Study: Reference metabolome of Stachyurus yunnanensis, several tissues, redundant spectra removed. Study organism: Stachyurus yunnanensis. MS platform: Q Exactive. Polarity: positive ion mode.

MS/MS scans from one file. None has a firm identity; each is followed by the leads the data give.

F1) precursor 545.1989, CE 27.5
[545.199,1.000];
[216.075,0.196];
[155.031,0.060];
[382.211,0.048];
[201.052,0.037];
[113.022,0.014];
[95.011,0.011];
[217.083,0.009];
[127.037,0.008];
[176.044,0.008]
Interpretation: Tentative composition C26H34NaO11+.
Peaks:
  95.011 C3H4NaO2+
  113.022 C3H6NaO3+
  127.037 C4H8NaO3+
  155.031 C5H8NaO4+
  201.052 C10H10NaO3+
  216.075 C11H13NaO3+•
  217.083 C11H14NaO3+
  382.211 C22H31NaO4+•
  545.199 precursor

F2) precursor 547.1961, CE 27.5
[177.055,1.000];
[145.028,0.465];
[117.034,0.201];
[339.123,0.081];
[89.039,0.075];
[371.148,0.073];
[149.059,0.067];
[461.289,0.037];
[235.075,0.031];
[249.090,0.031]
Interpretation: Tentative composition C31H31O9+.
Peaks:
  89.039 C7H5+
  117.034 C8H5O+
  145.028 C9H5O2+
  149.059 C9H9O2+
  177.055 C10H9O3+
  339.123 C20H19O5+
  371.148 C21H23O6+

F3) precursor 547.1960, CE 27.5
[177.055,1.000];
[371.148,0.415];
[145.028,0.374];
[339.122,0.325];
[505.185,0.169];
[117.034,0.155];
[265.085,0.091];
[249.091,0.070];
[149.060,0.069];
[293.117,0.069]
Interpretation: Tentative composition C31H31O9+.
Peaks:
  117.034 C8H5O+
  145.028 C9H5O2+
  149.060 C9H9O2+
  177.055 C10H9O3+
  249.091 C17H13O2+
  265.085 C17H13O3+
  293.117 C19H17O3+
  339.122 C20H19O5+
  371.148 C21H23O6+
  505.185 C29H29O8+ loss of C2H2O

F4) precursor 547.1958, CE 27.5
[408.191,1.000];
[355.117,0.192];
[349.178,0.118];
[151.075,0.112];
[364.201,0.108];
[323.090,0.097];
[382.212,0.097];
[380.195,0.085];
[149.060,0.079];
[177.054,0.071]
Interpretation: Formula candidates: C23H35N2O11S+ (95% of fragment height).

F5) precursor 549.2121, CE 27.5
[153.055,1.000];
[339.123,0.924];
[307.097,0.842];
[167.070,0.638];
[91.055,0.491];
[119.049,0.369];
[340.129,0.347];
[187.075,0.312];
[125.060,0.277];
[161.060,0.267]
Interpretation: Tentative composition C31H33O9+.
Peaks:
  91.055 C7H7+
  119.049 C8H7O+
  125.060 C7H9O2+
  153.055 C8H9O3+
  161.060 C10H9O2+
  167.070 C9H11O3+
  187.075 C12H11O2+
  307.097 C19H15O4+
  339.123 C20H19O5+

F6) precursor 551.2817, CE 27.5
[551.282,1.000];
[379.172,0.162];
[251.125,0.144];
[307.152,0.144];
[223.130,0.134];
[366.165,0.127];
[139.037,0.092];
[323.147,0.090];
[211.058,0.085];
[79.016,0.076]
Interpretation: C27H44NaO10+; most likely C27H44O10 as [M+Na]+. No structure assigned.
Peaks:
  79.016 C3H4NaO+
  139.037 C5H8NaO3+
  211.058 C8H12NaO5+
  223.130 C11H20NaO3+
  251.125 C12H20NaO4+
  307.152 C15H24NaO5+
  323.147 C15H24NaO6+
  366.165 C17H27NaO7+•
  551.282 precursor

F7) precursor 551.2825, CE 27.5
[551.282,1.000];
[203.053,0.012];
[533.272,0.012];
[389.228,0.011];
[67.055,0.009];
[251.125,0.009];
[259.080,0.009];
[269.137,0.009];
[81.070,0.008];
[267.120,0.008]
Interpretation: Tentative composition C27H44NaO10+.
Peaks:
  67.055 C5H7+
  81.070 C6H9+
  203.053 C6H12NaO6+
  251.125 C12H20NaO4+
  259.080 C9H16NaO7+
  267.120 C12H20NaO5+
  269.137 C12H22NaO5+
  533.272 C27H42NaO9+ loss of H2O
  551.282 precursor

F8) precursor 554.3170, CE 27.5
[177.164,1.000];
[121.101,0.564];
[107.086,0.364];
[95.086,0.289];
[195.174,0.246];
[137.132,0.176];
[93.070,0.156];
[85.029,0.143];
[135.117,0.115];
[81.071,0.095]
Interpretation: [M+NH4]+ of C25H44O12; a weak lead is CC1=C(CCC(C)OC2OC(CO)C(O)C(O)C2O)C(C)(C)CC(OC2OC(CO)C(O)C(O)C2O)C1 or something close to it.
Peaks:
  81.071 C6H9+
  85.029 C4H5O2+
  93.070 C7H9+
  95.086 C7H11+
  107.086 C8H11+
  121.101 C9H13+
  135.117 C10H15+
  137.132 C10H17+
  177.164 C13H21+
  195.174 C13H23O+

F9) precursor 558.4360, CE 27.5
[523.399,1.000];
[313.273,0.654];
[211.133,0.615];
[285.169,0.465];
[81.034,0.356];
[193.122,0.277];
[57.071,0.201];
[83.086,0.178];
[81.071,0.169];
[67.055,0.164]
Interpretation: Tentative composition C31H60NO7+.
Peaks:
  57.071 C4H9+
  67.055 C5H7+
  81.034 C5H5O+
  81.071 C6H9+
  83.086 C6H11+
  193.122 C12H17O2+
  211.133 C12H19O3+
  285.169 C15H25O5+
  313.273 C19H37O3+
  523.399 C31H55O6+ loss of H2O + NH3

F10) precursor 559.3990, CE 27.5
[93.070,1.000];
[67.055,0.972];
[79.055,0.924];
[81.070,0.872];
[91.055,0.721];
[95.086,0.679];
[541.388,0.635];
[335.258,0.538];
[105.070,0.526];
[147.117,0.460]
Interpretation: Tentative composition C34H55O6+.
Peaks:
  67.055 C5H7+
  79.055 C6H7+
  81.070 C6H9+
  91.055 C7H7+
  93.070 C7H9+
  95.086 C7H11+
  105.070 C8H9+
  147.117 C11H15+
  335.258 C21H35O3+
  541.388 C34H53O5+ loss of H2O

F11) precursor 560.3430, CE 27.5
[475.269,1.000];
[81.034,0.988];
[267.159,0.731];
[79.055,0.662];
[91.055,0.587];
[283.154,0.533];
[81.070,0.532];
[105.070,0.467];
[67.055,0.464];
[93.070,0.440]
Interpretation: C28H50NO10+; most likely C28H46O10 as [M+NH4]+. No structure assigned.
Peaks:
  67.055 C5H7+
  79.055 C6H7+
  81.034 C5H5O+
  81.070 C6H9+
  91.055 C7H7+
  93.070 C7H9+
  105.070 C8H9+
  267.159 C15H23O4+
  283.154 C15H23O5+
  475.269 C27H39O7+ loss of CH11NO3

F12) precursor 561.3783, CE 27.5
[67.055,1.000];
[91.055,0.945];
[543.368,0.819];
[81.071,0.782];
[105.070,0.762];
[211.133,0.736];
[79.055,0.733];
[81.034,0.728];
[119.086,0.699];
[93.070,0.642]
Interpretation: C33H53O7+; most likely C33H52O7 as [M+H]+. No structure assigned.
Peaks:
  67.055 C5H7+
  79.055 C6H7+
  81.034 C5H5O+
  81.071 C6H9+
  91.055 C7H7+
  93.070 C7H9+
  105.070 C8H9+
  119.086 C9H11+
  211.133 C12H19O3+
  543.368 C33H51O6+ loss of H2O

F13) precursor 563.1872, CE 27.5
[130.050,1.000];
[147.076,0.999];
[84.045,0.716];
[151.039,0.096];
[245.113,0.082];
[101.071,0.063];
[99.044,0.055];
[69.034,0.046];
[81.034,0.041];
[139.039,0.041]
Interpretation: C26H31N2O12+; most likely C26H30N2O12 as [M+H]+. No structure assigned.
Peaks:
  69.034 C4H5O+
  81.034 C5H5O+
  84.045 C4H6NO+
  99.044 C5H7O2+
  101.071 C4H9N2O+
  130.050 C5H8NO3+
  139.039 C7H7O3+
  147.076 C5H11N2O3+
  151.039 C8H7O3+
  245.113 C10H17N2O5+

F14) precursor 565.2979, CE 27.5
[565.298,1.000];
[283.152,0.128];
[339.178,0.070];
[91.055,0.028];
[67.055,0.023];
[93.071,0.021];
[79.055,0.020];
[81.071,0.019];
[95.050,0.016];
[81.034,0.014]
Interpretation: Possibly a dimer of the ion at 283.152. Low-mass fragments fit 95.050 C6H7O+, 93.071 C7H9+, 91.055 C7H7+, 81.071 C6H9+, 81.034 C5H5O+, 79.055 C6H7+. Commonly read as 91.055 (benzyl or tropylium), though other structures fit. Formula candidates: C28H46NaO10+ (94% of fragment height).

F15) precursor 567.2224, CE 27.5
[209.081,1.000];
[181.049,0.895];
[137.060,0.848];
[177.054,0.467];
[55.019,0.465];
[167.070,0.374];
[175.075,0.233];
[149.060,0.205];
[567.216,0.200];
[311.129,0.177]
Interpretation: Tentative composition C31H35O10+.
Peaks:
  55.019 C3H3O+
  137.060 C8H9O2+
  149.060 C9H9O2+
  167.070 C9H11O3+
  175.075 C11H11O2+
  177.054 C10H9O3+
  181.049 C9H9O4+
  209.081 C11H13O4+
  311.129 C19H19O4+

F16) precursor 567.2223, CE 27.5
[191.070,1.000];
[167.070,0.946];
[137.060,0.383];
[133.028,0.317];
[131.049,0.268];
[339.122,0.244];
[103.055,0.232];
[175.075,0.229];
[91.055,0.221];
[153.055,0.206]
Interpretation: Low-mass fragments fit 153.055 C8H9O3+, 103.055 C8H7+, 91.055 C7H7+. Commonly read as 91.055 (benzyl or tropylium), though other structures fit.

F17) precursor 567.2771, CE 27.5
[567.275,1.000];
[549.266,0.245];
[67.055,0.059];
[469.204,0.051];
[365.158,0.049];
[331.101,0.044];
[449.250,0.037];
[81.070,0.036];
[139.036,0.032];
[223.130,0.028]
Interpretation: C27H44NaO11+; most likely C27H44O11 as [M+Na]+. No structure assigned.
Peaks:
  67.055 C5H7+
  81.070 C6H9+
  139.036 C5H8NaO3+
  223.130 C11H20NaO3+
  331.101 C12H20NaO9+
  365.158 C17H26NaO7+
  469.204 C21H34NaO10+ loss of C6H10O
  549.266 C27H42NaO10+ loss of H2O
  567.275 precursor

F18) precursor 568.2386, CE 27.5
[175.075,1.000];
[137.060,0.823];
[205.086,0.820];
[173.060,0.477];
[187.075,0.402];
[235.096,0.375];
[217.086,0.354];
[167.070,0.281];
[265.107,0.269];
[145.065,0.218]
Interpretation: [M+NH4]+ of C27H34O12; a weak lead is Isoeucommin A, COc1cc(C2OCC3C(c4cc(OC)c(O)c(OC)c4)OCC23)ccc1OC1OC(CO)C(O)C(O)C1O or something close to it. Class: Lignan glycosides.
Candidates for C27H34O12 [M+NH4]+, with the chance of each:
  Eucommin A, COc1cc(C2OCC3C(c4cc(OC)c(OC5OC(CO)C(O)C(O)C5O)c(OC)c4)OCC23)ccc1O: 16%
  Isoeucommin A, COc1cc(C2OCC3C(c4cc(OC)c(O)c(OC)c4)OCC23)ccc1OC1OC(CO)C(O)C(O)C1O: 8%
  other: 76%
Peaks:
  137.060 C8H9O2+
  145.065 C10H9O+
  167.070 C9H11O3+
  173.060 C11H9O2+
  175.075 C11H11O2+
  187.075 C12H11O2+
  205.086 C12H13O3+
  217.086 C13H13O3+
  235.096 C13H15O4+
  265.107 C14H17O5+

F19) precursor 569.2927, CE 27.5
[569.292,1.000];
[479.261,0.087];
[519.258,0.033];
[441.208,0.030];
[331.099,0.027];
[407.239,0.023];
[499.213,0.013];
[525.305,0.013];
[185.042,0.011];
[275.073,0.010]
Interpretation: Tentative composition C27H46NaO11+.
Peaks:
  185.042 C6H10NaO5+
  275.073 C9H16NaO8+
  331.099 C12H20NaO9+
  407.239 C21H36NaO6+
  479.261 C24H40NaO8+ loss of C3H6O3
  525.305 C26H46NaO9+ loss of CO2
  569.292 precursor

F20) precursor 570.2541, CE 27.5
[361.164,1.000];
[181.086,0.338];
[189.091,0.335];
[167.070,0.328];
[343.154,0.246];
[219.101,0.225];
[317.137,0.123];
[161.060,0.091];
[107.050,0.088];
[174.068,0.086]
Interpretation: [M+NH4]+ of C27H36O12; a weak lead is COc1cc(C2Oc3c(OC)cc(CCCO)cc3C2COC2OC(CO)C(O)C(O)C2O)cc(OC)c1O or something close to it.
Candidates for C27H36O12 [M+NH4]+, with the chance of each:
  COc1cc(C2Oc3c(OC)cc(CCCO)cc3C2COC2OC(CO)C(O)C(O)C2O)cc(OC)c1O: 29%
  other: 71%
Peaks:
  107.050 C7H7O+
  161.060 C10H9O2+
  167.070 C9H11O3+
  181.086 C10H13O3+
  189.091 C12H13O2+
  219.101 C13H15O3+
  343.154 C20H23O5+
  361.164 C20H25O6+

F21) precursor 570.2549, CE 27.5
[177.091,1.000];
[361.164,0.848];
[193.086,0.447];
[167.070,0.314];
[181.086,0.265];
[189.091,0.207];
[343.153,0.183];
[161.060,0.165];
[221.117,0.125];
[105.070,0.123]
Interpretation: [M+NH4]+ of C27H36O12; a weak lead is COc1cc(C2Oc3c(OC)cc(CCCO)cc3C2COC2OC(CO)C(O)C(O)C2O)cc(OC)c1O or something close to it. Class: 2-arylbenzofuran flavonoids.
Candidates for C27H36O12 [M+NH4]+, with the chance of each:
  COc1cc(C2Oc3c(OC)cc(CCCO)cc3C2COC2OC(CO)C(O)C(O)C2O)cc(OC)c1O: 25%
  other: 75%
Peaks:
  105.070 C8H9+
  161.060 C10H9O2+
  167.070 C9H11O3+
  177.091 C11H13O2+
  181.086 C10H13O3+
  189.091 C12H13O2+
  193.086 C11H13O3+
  221.117 C13H17O3+
  343.153 C20H23O5+
  361.164 C20H25O6+

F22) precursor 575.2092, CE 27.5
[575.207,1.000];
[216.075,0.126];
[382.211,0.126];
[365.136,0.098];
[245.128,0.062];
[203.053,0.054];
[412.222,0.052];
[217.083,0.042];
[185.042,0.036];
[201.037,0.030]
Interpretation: No confident match or formula.

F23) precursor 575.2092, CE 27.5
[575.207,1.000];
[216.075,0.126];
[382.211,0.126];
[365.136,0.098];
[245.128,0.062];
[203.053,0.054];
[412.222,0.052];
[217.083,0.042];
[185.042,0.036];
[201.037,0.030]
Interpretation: Unassigned.

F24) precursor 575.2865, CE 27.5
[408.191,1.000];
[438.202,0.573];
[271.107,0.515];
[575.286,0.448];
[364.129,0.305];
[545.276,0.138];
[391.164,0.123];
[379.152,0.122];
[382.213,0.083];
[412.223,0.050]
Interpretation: C32H39N4O6+; most likely C32H38N4O6 as [M+H]+. No structure assigned.
Peaks:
  271.107 C15H15N2O3+
  364.129 C20H18N3O4+
  379.152 C21H21N3O4+•
  382.213 C22H28N3O3+
  408.191 C23H26N3O4+
  412.223 C23H30N3O4+
  438.202 C24H28N3O5+
  545.276 C31H37N4O5+ loss of CH2O
  575.286 precursor

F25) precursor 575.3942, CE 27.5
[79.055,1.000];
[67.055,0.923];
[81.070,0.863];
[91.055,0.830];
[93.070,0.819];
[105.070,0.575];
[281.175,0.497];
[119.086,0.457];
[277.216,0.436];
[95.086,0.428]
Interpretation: Tentative composition C34H55O7+.
Peaks:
  67.055 C5H7+
  79.055 C6H7+
  81.070 C6H9+
  91.055 C7H7+
  93.070 C7H9+
  95.086 C7H11+
  105.070 C8H9+
  119.086 C9H11+
  277.216 C18H29O2+
  281.175 C16H25O4+

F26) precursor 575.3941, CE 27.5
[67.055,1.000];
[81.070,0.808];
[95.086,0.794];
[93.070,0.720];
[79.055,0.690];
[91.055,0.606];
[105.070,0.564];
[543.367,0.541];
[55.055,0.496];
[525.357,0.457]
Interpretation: C34H55O7+; most likely C34H54O7 as [M+H]+. No structure assigned.
Peaks:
  55.055 C4H7+
  67.055 C5H7+
  79.055 C6H7+
  81.070 C6H9+
  91.055 C7H7+
  93.070 C7H9+
  95.086 C7H11+
  105.070 C8H9+
  525.357 C33H49O5+ loss of CH6O2
  543.367 C33H51O6+ loss of CH4O

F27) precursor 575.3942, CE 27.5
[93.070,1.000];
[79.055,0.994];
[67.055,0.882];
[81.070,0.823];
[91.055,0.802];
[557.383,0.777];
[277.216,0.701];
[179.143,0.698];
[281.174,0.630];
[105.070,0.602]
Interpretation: Tentative composition C34H55O7+.
Peaks:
  67.055 C5H7+
  79.055 C6H7+
  81.070 C6H9+
  91.055 C7H7+
  93.070 C7H9+
  105.070 C8H9+
  179.143 C12H19O+
  277.216 C18H29O2+
  281.174 C16H25O4+
  557.383 C34H53O6+ loss of H2O

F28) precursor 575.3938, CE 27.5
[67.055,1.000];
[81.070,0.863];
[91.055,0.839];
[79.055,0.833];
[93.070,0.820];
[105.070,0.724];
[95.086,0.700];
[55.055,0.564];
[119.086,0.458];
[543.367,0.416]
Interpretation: C34H55O7+; most likely C34H54O7 as [M+H]+. No structure assigned.
Peaks:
  55.055 C4H7+
  67.055 C5H7+
  79.055 C6H7+
  81.070 C6H9+
  91.055 C7H7+
  93.070 C7H9+
  95.086 C7H11+
  105.070 C8H9+
  119.086 C9H11+
  543.367 C33H51O6+ loss of CH4O

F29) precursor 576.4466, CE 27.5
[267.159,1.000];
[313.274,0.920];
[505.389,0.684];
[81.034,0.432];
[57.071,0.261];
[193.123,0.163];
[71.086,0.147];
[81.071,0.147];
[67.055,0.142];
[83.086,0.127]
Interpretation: Tentative composition C31H62NO8+.
Peaks:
  57.071 C4H9+
  67.055 C5H7+
  71.086 C5H11+
  81.034 C5H5O+
  81.071 C6H9+
  83.086 C6H11+
  193.123 C12H17O2+
  267.159 C15H23O4+
  313.274 C19H37O3+
  505.389 C31H53O5+ loss of H9NO3

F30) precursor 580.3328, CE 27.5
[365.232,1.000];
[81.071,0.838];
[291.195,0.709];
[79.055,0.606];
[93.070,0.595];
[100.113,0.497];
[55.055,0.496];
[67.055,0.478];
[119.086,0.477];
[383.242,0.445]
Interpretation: Composition C27H50NO12+; not identified further.
Peaks:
  55.055 C4H7+
  67.055 C5H7+
  79.055 C6H7+
  81.071 C6H9+
  93.070 C7H9+
  119.086 C9H11+
  291.195 C18H27O3+
  383.242 C21H35O6+
